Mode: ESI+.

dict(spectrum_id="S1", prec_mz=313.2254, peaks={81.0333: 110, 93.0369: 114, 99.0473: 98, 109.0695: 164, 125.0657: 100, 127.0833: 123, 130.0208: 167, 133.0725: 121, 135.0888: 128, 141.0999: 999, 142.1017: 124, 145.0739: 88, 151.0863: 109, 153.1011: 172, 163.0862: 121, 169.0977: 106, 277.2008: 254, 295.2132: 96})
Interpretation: Low-mass fragments fit 169.0977 C8H13N2O2+, 151.0863 C8H11N2O+, 81.0333 C5H5O+. Retention time: 4.1 min.

dict(spectrum_id="S2", prec_mz=671.4143, peaks={120.0507: 60, 195.0919: (43, "C13H11N2+"), 217.1148: 95, 245.1119: (124, "C8H15N5O4+•"), 279.1567: (88, "C12H19N6O2+"), 342.1711: 52, 360.1830: 94, 376.2151: (221, "C24H28N2O2+•"), 377.2184: 53, 473.2717: (999, "C20H37N6O7+"), 474.2748: 309, 475.2773: 49})
Interpretation: Best ion formula, uncertain: C35H55N6O7+. The call may need more than this one scan. Retention time: 3.4 min.

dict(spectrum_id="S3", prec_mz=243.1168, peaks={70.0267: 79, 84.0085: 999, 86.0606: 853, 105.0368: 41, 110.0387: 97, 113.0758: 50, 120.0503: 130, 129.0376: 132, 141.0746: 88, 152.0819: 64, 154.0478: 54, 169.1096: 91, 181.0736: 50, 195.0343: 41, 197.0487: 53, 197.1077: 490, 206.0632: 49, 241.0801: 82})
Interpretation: Low-mass fragments fit 84.0085 C3H2NO2+. Retention time: 2.1 min.

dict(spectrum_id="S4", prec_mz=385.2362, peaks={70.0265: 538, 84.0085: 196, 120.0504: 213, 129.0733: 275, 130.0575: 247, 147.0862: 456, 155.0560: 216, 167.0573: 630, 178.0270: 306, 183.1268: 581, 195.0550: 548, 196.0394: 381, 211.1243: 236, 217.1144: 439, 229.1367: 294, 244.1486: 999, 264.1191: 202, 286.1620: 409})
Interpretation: Low-mass fragments fit 84.0085 C3H2NO2+. Retention time: 2.3 min.

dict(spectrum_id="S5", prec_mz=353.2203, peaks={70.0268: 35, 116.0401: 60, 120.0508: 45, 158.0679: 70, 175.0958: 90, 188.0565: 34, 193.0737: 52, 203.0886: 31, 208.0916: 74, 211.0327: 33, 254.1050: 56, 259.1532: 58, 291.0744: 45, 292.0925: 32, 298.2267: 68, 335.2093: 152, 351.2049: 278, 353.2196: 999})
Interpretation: Neutral losses: H2O to 335.2093. Retention time: 4.1 min.

dict(spectrum_id="S6", prec_mz=671.4142, peaks={120.0507: 50, 217.1147: 89, 245.1119: (112, "C8H15N5O4+•"), 279.1566: (87, "C12H19N6O2+"), 342.1712: (48, "C21H20N5+"), 360.1828: (80, "C21H22N5O+"), 376.2149: (210, "C24H28N2O2+•"), 377.2183: 51, 473.2716: (999, "C20H37N6O7+"), 474.2748: 315, 475.2771: 47})
Interpretation: Best ion formula, uncertain: C35H55N6O7+. The call may need more than this one scan. Retention time: 3.4 min.

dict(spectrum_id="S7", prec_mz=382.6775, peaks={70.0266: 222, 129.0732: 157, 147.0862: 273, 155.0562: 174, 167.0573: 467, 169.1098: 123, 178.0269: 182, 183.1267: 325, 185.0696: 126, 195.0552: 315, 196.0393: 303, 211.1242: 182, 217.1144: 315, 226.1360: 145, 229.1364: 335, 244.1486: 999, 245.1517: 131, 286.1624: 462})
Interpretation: Unassigned. Retention time: 2.3 min.

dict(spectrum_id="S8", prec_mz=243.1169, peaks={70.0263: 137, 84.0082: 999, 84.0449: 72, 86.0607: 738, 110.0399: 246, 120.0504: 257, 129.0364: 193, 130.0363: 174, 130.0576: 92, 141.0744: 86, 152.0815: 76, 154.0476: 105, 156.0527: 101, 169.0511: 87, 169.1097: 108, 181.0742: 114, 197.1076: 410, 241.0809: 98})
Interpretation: Low-mass fragments fit 84.0449 C4H6NO+, 84.0082 C3H2NO2+. Retention time: 2.1 min.

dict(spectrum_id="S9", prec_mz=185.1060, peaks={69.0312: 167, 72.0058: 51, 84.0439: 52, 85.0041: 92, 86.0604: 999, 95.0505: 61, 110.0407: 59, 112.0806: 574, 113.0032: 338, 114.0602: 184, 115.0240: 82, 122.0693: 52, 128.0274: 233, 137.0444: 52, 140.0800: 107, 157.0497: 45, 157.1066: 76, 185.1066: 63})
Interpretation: Unassigned. Retention time: 2.2 min.

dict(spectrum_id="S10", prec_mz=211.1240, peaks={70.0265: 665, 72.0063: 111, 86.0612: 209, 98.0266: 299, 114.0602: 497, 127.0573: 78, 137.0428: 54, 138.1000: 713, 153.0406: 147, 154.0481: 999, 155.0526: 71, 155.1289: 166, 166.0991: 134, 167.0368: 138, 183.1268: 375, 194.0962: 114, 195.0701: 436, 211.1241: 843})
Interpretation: Neutral losses: NH3 to 194.0962. Retention time: 2.7 min.

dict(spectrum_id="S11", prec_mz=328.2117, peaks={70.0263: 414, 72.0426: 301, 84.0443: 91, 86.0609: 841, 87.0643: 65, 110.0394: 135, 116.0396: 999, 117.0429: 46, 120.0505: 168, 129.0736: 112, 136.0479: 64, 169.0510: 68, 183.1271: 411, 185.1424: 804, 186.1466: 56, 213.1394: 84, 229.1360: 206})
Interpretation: Low-mass fragments fit 169.0510 C9H5N4+, 84.0443 C4H6NO+. Retention time: 2.2 min.

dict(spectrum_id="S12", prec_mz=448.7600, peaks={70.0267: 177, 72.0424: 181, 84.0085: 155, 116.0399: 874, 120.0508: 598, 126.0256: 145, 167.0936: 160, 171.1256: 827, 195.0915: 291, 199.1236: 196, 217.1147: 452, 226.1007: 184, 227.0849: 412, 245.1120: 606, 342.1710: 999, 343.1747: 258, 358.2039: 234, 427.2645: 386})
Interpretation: Low-mass fragments fit 84.0085 C3H2NO2+. Retention time: 3.3 min.

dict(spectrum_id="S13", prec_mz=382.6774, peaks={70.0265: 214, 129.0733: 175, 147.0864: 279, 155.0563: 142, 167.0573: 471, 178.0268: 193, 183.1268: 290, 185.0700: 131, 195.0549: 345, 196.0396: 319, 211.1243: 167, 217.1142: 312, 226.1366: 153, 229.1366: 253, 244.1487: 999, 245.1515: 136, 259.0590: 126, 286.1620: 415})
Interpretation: Not annotated. Retention time: 2.3 min.

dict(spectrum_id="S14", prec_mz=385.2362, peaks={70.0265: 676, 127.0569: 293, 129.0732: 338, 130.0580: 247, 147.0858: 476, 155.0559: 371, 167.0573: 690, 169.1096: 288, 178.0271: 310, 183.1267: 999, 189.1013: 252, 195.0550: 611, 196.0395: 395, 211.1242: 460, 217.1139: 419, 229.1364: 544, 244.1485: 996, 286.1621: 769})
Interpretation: Not annotated. Retention time: 2.2 min.

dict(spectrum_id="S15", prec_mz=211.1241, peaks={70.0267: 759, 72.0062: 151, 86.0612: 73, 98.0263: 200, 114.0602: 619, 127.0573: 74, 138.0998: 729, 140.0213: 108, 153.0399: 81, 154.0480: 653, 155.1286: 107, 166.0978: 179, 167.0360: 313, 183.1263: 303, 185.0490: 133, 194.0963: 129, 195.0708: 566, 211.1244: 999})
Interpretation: Neutral losses: NH3 to 194.0963. Retention time: 2.7 min.

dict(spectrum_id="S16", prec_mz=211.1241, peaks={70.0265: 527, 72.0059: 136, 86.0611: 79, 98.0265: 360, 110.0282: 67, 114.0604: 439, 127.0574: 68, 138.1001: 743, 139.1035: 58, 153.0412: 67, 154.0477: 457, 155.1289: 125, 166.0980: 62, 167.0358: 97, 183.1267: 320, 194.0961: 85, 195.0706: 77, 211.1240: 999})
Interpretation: Neutral losses: NH3 to 194.0961. Retention time: 2.7 min.

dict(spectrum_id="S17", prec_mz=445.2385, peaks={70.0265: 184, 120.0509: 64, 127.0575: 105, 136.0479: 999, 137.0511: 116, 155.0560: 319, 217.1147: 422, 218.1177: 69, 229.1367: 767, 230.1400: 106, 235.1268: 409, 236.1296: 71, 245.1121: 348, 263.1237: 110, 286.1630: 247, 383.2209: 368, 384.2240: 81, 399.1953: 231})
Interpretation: Probably not a sample metabolite as such: magnesium adduct ion, MgC17H38N2O8Na+. Retention time: 3.4 min.

dict(spectrum_id="S18", prec_mz=659.3417, peaks={70.0266: 77, 120.0508: 146, 141.0751: 236, 169.0734: (393, "C8H11NO3+•"), 199.0872: (225, "C12H11N2O+"), 217.1146: 93, 227.0847: (482, "C18H11+"), 228.0877: 58, 229.1002: (164, "C18H13+"), 245.1097: (102, "C5H17N4O7+"), 247.1124: (89, "C18H15O+"), 298.1418: 79, 316.1544: (100, "C18H22NO4+"), 326.1603: 59, 344.1718: (999, "C17H22N5O3+"), 345.1748: 190, 491.2468: (135, "C19H35N6O9+"), 659.3412: (226, "C32H47N6O9+ (precursor)")})
Interpretation: Best ion formula, uncertain: C32H47N6O9+. The call may need more than this one scan. Retention time: 3.0 min.
Structure candidates for C32H46N6O9 [M+H]+, most likely first: 0.15 CC(N)C(=O)N1CCCC1C(=O)NC(Cc1ccccc1)C(=O)N1CCCC1C(=O)NC(CCC(=O)O)C(=O)NC(C(=O)O)C(C)C (in silico) | 0.85 something else

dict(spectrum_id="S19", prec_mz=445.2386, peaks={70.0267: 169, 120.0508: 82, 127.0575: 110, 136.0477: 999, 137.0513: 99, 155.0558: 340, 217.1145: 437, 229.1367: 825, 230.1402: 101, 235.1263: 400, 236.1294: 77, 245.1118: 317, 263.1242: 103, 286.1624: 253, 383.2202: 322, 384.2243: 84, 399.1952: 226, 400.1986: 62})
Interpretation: Probably not a sample metabolite as such: magnesium adduct ion, MgC17H38N2O8Na+. Retention time: 3.4 min.

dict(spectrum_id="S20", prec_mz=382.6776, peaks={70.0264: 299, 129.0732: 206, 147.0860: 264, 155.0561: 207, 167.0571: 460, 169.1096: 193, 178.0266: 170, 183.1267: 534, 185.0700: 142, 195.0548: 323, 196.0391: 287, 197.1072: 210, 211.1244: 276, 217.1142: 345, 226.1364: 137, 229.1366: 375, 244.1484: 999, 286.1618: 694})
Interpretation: Not annotated. Retention time: 2.2 min.

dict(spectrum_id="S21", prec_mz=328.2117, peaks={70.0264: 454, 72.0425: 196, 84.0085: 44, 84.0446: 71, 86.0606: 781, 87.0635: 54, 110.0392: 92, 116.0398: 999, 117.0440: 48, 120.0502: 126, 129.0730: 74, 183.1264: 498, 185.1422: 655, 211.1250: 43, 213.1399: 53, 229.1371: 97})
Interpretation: Low-mass fragments fit 86.0606 C4H8NO+, 84.0446 C4H6NO+. Retention time: 2.2 min.

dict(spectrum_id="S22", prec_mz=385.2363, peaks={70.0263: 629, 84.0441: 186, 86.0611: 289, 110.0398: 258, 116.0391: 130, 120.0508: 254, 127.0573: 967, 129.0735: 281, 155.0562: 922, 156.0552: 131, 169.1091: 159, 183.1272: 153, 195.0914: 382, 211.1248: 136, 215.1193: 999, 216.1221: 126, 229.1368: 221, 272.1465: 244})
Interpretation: Low-mass fragments fit 156.0552 C9H6N3+, 84.0441 C4H6NO+. Retention time: 2.6 min.

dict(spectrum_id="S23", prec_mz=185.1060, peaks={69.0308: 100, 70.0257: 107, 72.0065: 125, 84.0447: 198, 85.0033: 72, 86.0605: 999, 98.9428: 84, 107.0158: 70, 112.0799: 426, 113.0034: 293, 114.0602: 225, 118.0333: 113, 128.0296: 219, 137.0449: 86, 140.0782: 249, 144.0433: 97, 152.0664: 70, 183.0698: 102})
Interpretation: No confident match or formula. Retention time: 2.1 min.

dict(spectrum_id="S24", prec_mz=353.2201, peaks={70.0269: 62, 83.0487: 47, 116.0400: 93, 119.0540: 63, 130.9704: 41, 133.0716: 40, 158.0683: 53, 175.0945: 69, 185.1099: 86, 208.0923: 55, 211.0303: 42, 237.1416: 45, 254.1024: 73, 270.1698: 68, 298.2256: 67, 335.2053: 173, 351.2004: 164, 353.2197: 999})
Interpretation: Low-mass fragments fit 83.0487 C5H7O+. Retention time: 4.1 min.

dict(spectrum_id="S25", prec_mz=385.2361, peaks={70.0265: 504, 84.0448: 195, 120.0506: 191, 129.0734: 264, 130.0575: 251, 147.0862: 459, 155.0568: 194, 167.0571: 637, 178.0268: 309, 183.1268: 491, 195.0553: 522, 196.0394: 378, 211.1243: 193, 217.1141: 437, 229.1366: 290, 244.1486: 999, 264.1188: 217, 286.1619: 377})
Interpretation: Low-mass fragments fit 84.0448 C4H6NO+. Retention time: 2.3 min.

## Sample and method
Species: Staphylococcus sp.
MS platform: impact HD
Extract: SPE HLB, 100% MeOH elution
Medium: TSB
Material: culture extract of skin isolate
Setting: human skin isolate
Project: Human Skin Microbiome Isolates
